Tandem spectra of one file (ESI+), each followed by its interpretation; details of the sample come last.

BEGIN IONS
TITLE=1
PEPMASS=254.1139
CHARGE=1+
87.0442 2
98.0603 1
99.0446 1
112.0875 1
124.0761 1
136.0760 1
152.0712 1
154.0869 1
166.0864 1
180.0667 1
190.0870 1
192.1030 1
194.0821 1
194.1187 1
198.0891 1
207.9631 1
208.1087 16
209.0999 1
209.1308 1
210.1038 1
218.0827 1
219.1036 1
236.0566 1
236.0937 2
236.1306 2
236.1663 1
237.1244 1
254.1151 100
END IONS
Tentative composition C11H16N3O4+. Observed at 1.6 min.
Peak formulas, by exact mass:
87.0442 = C4H7O2+
112.0875 = C5H10N3+
136.0760 = C8H10NO+
152.0712 = C8H10NO2+
166.0864 = C9H12NO2+ (loss of C2H4N2O2)
194.0821 = C10H12NO3+ (loss of CH4N2O)
208.1087 = C10H14N3O2+ (loss of CH2O2)
254.1151 = C11H16N3O4+ (precursor)

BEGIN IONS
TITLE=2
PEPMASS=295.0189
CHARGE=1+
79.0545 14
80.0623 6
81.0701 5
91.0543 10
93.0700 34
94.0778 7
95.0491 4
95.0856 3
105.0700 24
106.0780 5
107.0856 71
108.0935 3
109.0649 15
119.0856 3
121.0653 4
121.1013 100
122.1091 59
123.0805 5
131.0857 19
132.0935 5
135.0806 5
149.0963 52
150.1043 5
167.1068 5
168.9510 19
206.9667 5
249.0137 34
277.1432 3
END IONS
Precursor loses CH2O2 to 249.0137. Fragments with one fitting formula: 93.0700 C7H9+, 91.0543 C7H7+, 79.0545 C6H7+. Formula: undetermined. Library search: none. Observed at 7.2 min.

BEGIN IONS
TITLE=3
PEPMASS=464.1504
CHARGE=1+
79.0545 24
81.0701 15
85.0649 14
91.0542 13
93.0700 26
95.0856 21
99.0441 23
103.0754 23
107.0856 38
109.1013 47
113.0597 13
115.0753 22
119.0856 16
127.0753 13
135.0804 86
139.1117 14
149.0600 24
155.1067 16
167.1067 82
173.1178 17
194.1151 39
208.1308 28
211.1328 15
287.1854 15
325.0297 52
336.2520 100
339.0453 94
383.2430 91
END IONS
Fragments with one fitting formula: 173.1178 C9H17O3+, 167.1067 C10H15O2+, 155.1067 C9H15O2+, 139.1117 C9H15O+, 135.0804 C9H11O+, 127.0753 C7H11O2+, 119.0856 C9H11+, 115.0753 C6H11O2+, 113.0597 C6H9O2+, 109.1013 C8H13+, 107.0856 C8H11+, 103.0754 C5H11O2+, 99.0441 C5H7O2+, 95.0856 C7H11+, 93.0700 C7H9+, 91.0542 C7H7+, 85.0649 C5H9O+, 81.0701 C6H9+, 79.0545 C6H7+. Formula: undetermined. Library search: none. Observed at 10.0 min.

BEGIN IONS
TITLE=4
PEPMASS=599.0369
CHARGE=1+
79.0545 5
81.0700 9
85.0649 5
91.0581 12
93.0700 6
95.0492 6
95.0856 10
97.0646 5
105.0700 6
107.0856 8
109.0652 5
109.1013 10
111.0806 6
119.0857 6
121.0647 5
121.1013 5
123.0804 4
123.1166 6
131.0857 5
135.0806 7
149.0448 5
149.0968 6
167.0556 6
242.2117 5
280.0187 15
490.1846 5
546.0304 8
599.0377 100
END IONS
Fragments with one fitting formula: 149.0448 C5H9O5+, 135.0806 C9H11O+, 131.0857 C10H11+, 123.1166 C9H15+, 123.0804 C8H11O+, 121.1013 C9H13+, 121.0647 C8H9O+, 119.0857 C9H11+, 111.0806 C7H11O+, 109.1013 C8H13+, 109.0652 C7H9O+, 107.0856 C8H11+, 105.0700 C8H9+, 97.0646 C6H9O+, 95.0856 C7H11+, 95.0492 C6H7O+, 93.0700 C7H9+, 85.0649 C5H9O+, 81.0700 C6H9+, 79.0545 C6H7+. Formula: undetermined. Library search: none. Observed at 10.6 min.

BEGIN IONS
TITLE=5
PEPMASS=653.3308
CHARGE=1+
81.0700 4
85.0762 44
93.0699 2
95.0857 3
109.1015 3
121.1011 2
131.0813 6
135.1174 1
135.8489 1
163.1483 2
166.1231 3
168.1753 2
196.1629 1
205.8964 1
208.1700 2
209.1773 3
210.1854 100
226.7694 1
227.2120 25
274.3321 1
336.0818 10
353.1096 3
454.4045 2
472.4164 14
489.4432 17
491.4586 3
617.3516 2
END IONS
Fragments with one fitting formula: 131.0813 C5H11N2O2+, 85.0762 C4H9N2+. Formula: undetermined. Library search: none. Observed at 12.0 min.

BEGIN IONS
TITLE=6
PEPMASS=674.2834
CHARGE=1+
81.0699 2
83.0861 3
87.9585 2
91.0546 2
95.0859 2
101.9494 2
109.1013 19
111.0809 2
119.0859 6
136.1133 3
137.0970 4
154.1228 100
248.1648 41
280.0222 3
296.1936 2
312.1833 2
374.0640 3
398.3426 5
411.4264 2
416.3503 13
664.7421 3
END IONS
Fragments with one fitting formula: 154.1228 C9H16NO+, 119.0859 C9H11+, 109.1013 C8H13+. Formula: undetermined. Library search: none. Observed at 12.4 min.

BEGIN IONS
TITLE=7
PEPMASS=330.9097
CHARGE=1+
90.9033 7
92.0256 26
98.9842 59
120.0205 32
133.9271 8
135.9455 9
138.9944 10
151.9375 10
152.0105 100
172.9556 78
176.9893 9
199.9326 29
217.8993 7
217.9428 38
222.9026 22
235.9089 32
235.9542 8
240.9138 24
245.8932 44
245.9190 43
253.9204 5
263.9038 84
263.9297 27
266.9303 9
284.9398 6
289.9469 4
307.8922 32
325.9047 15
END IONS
Likely inorganic or metal-containing ion. Observed at 13.5 min.

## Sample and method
Source given for the study: environmental samples
Instrument: Q Exactive
Preparation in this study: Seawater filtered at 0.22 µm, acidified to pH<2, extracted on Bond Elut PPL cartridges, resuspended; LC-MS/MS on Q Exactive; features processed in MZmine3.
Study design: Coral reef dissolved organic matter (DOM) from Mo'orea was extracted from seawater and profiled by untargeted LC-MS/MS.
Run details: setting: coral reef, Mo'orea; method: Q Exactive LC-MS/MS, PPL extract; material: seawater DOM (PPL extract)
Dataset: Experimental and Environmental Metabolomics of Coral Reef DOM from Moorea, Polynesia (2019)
